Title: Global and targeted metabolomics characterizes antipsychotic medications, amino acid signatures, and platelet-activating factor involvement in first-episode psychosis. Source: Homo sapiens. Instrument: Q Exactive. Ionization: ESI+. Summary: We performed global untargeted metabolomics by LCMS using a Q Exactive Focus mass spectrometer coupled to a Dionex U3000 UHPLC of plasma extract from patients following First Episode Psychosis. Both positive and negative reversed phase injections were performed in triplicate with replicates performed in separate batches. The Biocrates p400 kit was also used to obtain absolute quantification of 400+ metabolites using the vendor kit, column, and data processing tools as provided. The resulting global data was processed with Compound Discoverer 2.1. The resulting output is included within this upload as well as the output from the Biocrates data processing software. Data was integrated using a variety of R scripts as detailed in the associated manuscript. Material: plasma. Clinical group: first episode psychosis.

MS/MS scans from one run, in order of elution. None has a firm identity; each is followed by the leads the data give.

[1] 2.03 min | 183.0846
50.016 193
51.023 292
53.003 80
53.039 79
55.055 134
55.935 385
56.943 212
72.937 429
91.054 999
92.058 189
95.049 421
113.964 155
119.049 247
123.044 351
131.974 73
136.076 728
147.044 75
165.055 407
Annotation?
C9H11NO3, seen as [M+H]+; assigned to Tyrosine, NC(Cc1ccc(O)cc1)C(=O)O. Class: Carboxylic acids and derivatives. What was isolated is the M+1 isotope of that ion. Confidence 0.91.

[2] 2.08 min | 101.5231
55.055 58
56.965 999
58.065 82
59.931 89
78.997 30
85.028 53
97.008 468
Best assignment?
No confident formula. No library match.

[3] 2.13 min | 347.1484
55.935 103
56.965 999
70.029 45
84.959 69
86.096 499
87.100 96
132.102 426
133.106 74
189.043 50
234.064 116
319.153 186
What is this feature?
Neutral losses: CO to 319.153. Low-mass fragments fit 132.102 C6H14NO2+, 86.096 C5H12N+. Often a marker: 86.096 (leucine or isoleucine immonium); isomers are possible. No confident formula. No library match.

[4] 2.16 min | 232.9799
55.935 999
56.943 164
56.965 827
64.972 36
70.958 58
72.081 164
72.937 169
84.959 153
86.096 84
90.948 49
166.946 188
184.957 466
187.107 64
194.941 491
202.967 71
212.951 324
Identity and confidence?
Likely inorganic or metal-containing ion. Confidence 0.80.

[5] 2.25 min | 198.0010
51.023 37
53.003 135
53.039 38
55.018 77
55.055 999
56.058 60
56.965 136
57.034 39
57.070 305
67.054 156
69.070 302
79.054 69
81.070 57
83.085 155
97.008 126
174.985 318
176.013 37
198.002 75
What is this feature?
No confident formula. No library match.

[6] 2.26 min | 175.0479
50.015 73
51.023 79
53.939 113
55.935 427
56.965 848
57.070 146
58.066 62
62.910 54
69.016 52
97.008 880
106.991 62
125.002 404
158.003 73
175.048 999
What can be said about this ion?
The ion is C7H8N2NaO2+. Another ion of the same compound would help confirm this. Much of the strong signal is not assigned to this ion.

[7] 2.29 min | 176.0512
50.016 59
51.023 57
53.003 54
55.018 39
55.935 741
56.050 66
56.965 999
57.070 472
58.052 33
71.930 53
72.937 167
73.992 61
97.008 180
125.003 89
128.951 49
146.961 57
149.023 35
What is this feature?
Low-mass fragments fit 51.023 C4H3+. No confident formula. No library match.

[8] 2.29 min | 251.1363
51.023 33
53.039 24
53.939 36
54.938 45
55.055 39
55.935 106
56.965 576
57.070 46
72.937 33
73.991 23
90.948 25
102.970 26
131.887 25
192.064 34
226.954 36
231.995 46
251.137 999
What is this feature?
The ion is C11H20N2NaO3+. Another ion of the same compound would help confirm this.

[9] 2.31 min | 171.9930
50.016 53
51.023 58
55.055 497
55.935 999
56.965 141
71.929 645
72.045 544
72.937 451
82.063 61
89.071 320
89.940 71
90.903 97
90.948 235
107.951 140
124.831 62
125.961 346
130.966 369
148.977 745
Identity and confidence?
Likely inorganic or metal-containing ion. Confidence 0.80.

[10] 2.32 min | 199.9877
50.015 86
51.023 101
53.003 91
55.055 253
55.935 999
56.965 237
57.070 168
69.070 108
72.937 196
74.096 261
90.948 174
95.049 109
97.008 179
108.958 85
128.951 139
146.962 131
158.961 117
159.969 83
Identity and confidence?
Reads as iron adduct ion (FeC5H8N2O3+). Confidence 0.50.

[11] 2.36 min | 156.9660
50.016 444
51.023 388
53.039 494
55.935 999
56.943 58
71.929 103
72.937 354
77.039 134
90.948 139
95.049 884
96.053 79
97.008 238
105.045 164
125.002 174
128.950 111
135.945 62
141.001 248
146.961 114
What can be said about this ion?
No confident formula. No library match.

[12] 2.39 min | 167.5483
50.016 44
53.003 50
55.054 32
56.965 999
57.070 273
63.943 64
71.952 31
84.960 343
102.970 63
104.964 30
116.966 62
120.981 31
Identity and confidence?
Likely inorganic or metal-containing ion. Confidence 0.80.

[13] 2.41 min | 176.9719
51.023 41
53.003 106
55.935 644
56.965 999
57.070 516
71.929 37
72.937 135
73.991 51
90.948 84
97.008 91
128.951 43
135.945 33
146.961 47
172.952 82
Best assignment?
Likely inorganic or metal-containing ion. Confidence 0.80.

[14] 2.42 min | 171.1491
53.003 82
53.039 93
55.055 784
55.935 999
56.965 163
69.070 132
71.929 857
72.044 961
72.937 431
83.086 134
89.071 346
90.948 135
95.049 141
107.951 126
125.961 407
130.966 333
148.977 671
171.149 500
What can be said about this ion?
The ion is C9H19N2O+. A better scan would help confirm this. Much of the strong signal is not assigned to this ion.

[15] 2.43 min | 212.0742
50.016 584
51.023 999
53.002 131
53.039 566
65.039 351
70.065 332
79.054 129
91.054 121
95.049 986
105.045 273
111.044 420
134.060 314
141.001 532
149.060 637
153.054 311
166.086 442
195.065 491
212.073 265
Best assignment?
Best ion formula, uncertain: C10H14NO2S+. Class: Benzene and substituted derivatives. Confidence 0.69.
Chance of each structure for C10H13NO2S [M+H]+: 1-(benzenesulfonyl)pyrrolidine, O=S(=O)(c1ccccc1)N1CCCC1 0.26 | something else 0.74
Assigned peaks: 50.016 C4H2+• | 51.023 C4H3+ | 53.002 C3HO+ | 53.039 C4H5+ | 65.039 C5H5+ | 70.065 C4H8N+ | 79.054 C6H7+ | 91.054 C7H7+ | 95.049 C6H7O+ | 111.044 C6H7O2+ | 134.060 C8H8NO+ | 141.001 C6H5O2S+ | 149.060 C9H9O2+ | 166.086 C9H12NO2+ | 212.073 C10H14NO2S+ precursor
